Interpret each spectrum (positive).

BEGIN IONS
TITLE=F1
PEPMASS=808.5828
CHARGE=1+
86.0967 35 C5H12N+
91.9515 5
95.0860 4 C7H11+
146.9822 100 C2H5NaO4P+
184.0736 13
603.5358 18
625.5192 46
749.5158 9 C41H75NaO8P+
808.5794 4 C44H84NNaO8P+ precursor
END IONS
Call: Ion formula probably C44H84NNaO8P+. Class: Glycerophospholipids. Elutes at 699 s. Energy setting: 27.5.

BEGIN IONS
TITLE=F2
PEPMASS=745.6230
57.0704 6 C4H9+
67.0546 6 C5H7+
71.0858 6 C5H11+
81.0702 11 C6H9+
85.1015 5 C6H13+
95.0858 11 C7H11+
97.1016 5 C7H13+
109.1016 7 C8H13+
123.1172 4 C9H15+
184.0739 100 C5H15NO4P+
185.0773 6
604.5401 50
END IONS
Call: Likely formula C42H85N2O6P ([M+H]+, ion C42H86N2O6P+). The spectrum may be mixed. Elutes at 699 s. Energy setting: 27.5.

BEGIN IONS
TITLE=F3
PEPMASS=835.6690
86.0967 5 C5H12N+
146.9823 4
184.0740 100 C5H15NO4P+
END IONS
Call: Tentatively the lipid SM 44:5;O2 (C49H91N2O6P, [M+H]+). This scan alone may not settle the call. Elutes at 700 s. Energy setting: 27.5.

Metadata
Source: Mus musculus
Mass spectrometer: Thermo Q Exactive Orbitrap
Study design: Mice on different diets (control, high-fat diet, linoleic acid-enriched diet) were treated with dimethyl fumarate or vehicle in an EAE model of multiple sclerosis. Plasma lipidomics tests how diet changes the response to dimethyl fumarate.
Sample metadata: medium: high-fat diet; material: blood plasma; treatment: dimethyl fumarate; sample source: Plasma; chromatography: Reversed phase; Thermo Acclaim C30 (150 x 2.1mm,3um)
Dataset: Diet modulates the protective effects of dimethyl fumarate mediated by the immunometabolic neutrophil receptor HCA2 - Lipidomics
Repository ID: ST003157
